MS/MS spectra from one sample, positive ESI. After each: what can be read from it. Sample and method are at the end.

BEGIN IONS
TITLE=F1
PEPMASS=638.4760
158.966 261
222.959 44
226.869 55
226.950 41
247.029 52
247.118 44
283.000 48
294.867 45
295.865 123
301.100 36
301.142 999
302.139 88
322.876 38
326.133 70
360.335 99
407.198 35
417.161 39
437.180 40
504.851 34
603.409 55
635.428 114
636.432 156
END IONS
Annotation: Tentative composition C33H69NO8P+. (p = 0.54). RT = 6.5 min

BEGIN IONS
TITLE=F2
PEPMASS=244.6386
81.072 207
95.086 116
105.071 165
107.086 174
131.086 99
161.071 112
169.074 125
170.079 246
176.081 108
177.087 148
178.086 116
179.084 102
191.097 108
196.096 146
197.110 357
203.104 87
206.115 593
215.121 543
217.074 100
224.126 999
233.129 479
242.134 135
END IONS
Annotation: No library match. No formula scored well. RT = 4.9 min

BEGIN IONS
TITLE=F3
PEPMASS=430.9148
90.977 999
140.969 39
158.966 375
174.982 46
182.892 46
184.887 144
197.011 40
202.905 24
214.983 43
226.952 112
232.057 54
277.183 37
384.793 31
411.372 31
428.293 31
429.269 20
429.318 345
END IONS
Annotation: Probably not a sample metabolite as such: salt cluster ion, C6H6O12Na7+. (p = 0.84). RT = 6.7 min

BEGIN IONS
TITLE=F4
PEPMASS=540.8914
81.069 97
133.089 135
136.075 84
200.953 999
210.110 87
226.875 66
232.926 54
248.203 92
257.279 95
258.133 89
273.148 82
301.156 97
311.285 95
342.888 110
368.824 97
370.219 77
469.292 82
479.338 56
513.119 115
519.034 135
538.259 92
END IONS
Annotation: Reads as inorganic or metal-containing ion. This scan alone may not settle the call. (p = 0.53). RT = 6.5 min

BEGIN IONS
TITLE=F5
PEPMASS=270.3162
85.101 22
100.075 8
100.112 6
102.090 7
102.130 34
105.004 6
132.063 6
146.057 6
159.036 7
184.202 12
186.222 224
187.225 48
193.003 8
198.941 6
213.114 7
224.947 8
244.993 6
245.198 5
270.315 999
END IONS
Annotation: Ion formula C18H40N+; adduct and structure open. This scan alone may not settle the call. (p = 0.98). RT = 5.4 min.
Fragment ions: 85.101 = C6H13+ loss of C12H27N; 186.222 = C12H28N+ loss of C6H12; 270.315 = C18H40N+ (precursor)

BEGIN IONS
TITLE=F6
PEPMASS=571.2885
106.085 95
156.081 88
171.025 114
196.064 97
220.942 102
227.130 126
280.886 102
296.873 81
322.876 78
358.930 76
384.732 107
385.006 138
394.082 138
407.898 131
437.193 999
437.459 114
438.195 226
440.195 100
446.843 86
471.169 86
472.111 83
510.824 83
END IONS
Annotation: Tentative composition C32H43O9+. This scan alone may not settle the call. Some main peaks are unassigned, so the spectrum may be mixed. RT = 5.5 min

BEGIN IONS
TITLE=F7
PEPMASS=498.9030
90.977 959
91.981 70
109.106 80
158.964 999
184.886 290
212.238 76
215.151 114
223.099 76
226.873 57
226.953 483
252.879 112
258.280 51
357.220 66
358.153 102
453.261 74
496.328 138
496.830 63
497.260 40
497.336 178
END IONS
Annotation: Reads as inorganic or metal-containing ion. (p = 0.80). RT = 6.8 min

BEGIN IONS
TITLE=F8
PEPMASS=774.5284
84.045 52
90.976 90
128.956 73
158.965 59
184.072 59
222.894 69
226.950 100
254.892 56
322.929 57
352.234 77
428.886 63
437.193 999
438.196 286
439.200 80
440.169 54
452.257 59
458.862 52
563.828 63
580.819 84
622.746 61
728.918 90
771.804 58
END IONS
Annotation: Tentative composition C41H77NO10P+. (p = 0.56). RT = 5.6 min.
Fragment ions: 84.045 = C4H6NO+; 352.234 = C16H34NO7+; 437.193 = C19H34O9P+; 440.169 = C17H31NO10P+

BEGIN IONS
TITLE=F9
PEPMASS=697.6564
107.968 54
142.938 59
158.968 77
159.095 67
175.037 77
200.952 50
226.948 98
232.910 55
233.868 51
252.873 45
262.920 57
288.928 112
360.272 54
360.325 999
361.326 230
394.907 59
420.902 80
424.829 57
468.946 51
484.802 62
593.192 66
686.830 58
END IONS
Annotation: Reads as inorganic or metal-containing ion. (p = 0.65). RT = 6.2 min

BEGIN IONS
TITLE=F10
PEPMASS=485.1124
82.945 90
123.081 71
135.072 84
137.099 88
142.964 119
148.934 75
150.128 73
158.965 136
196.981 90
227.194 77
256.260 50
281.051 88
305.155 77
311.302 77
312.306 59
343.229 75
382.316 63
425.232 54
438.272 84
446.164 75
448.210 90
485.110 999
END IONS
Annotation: Ion formula C23H21F3N2NaO3S+; adduct and structure open. This ion alone may not settle the call. RT = 6.8 min

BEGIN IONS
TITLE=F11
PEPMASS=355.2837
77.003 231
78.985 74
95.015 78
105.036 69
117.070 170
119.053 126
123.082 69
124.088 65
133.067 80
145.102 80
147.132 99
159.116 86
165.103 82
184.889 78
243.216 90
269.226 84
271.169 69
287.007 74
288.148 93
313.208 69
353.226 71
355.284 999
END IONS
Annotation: Ion formula C21H39O4+; adduct and structure open. This scan alone may not settle the call. RT = 6.7 min

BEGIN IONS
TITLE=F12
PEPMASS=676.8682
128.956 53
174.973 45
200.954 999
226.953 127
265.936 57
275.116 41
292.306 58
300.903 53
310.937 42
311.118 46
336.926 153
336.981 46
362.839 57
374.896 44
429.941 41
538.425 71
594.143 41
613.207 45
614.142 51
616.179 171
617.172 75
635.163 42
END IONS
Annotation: Reads as inorganic or metal-containing ion. This scan alone may not settle the call. (p = 0.74). RT = 6.8 min

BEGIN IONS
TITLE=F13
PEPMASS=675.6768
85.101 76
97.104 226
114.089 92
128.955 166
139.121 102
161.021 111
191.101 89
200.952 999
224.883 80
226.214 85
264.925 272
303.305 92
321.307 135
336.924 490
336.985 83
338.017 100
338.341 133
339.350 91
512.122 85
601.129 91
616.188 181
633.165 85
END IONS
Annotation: Tentative composition C44H87N2O2+. This ion alone may not settle the call. Some main peaks are unassigned, so the spectrum may be mixed. RT = 6.5 min

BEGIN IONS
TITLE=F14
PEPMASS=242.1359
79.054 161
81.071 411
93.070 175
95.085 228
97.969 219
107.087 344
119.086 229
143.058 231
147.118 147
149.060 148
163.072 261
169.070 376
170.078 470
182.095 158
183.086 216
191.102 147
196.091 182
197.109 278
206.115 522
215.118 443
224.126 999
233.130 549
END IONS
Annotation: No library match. No formula scored well. Mass differences fit H2O to 224.126, 2 H2O to 206.115. RT = 4.9 min

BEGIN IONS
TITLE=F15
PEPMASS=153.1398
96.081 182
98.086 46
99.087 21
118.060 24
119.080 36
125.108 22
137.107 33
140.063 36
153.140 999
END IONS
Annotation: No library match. No formula scored well. Mass differences fit C2H4 to 125.108. Low-mass fragments fit 137.107 C8H13N2+, 96.081 C6H10N+. RT = 6.9 min

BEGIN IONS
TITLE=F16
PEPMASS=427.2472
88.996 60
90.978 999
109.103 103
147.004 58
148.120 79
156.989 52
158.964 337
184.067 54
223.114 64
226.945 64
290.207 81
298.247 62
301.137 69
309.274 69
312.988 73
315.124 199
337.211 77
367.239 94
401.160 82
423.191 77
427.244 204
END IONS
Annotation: Tentative composition C24H36NaO5+. This scan alone may not settle the call. (p = 0.77). RT = 6.8 min.
Fragment ions: 90.978 = C3NaO2+; 147.004 = C6H4NaO3+; 427.244 = C24H36NaO5+ (precursor)

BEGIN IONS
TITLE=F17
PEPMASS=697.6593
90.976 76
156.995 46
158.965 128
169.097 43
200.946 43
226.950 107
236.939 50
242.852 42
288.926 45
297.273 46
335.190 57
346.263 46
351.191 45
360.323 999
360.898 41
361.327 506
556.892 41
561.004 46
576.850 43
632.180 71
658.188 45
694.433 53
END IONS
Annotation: Ion formula C44H86N2NaO2+; adduct and structure open. This scan alone may not settle the call. (p = 0.94). RT = 6.3 min.
Fragment ions: 169.097 = C8H13N2O2+; 360.323 = C22H43NNaO+

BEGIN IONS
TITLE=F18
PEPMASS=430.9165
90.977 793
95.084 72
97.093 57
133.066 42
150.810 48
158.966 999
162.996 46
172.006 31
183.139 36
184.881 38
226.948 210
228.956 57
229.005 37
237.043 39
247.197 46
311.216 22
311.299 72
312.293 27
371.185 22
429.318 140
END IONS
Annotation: Probably not a sample metabolite as such: salt cluster ion, C6H6O12Na7+. (p = 0.84). RT = 6.8 min

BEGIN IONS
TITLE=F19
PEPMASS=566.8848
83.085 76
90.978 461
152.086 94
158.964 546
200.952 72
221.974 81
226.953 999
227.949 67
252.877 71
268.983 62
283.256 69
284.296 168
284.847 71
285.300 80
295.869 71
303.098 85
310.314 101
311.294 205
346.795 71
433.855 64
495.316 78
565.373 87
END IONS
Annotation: Reads as inorganic or metal-containing ion. This scan alone may not settle the call. (p = 0.69). RT = 6.8 min

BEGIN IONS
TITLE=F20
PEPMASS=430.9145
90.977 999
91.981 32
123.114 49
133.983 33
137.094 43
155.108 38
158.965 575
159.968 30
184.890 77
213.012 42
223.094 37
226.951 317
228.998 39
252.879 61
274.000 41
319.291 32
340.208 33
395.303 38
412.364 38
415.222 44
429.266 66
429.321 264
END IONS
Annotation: Probably not a sample metabolite as such: salt cluster ion, C6H6O12Na7+. (p = 0.84). RT = 6.8 min

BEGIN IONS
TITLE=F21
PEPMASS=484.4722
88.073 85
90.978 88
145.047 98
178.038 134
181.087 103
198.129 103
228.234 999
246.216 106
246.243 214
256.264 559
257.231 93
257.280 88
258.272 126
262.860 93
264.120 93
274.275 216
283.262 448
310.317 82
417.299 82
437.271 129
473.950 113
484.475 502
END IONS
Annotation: Tentative composition C30H62NO3+. (p = 0.80). RT = 6.6 min.
Fragment ions: 228.234 = C14H30NO+; 246.243 = C14H32NO2+; 256.264 = C16H34NO+; 274.275 = C16H36NO2+; 283.262 = C18H35O2+; 484.475 = C30H62NO3+ (precursor)

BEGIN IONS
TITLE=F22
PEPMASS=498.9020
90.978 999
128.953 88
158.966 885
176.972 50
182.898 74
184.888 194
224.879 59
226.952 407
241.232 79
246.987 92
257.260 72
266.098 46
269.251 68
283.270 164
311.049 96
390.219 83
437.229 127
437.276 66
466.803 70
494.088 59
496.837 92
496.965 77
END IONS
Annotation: Reads as inorganic or metal-containing ion. (p = 0.80). RT = 6.7 min

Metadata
MS platform: maXis
Study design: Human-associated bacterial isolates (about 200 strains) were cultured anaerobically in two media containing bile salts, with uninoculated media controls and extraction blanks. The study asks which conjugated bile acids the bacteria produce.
Sample metadata: method: polar C18 reverse phase, positive ESI, maXis Q-ToF; strain: Coprobacillus sp. D6 (29_1); run type: medium control; time: 72 h anaerobic incubation; medium: reinforced clostridial medium with bile salts; extract: methanol
Data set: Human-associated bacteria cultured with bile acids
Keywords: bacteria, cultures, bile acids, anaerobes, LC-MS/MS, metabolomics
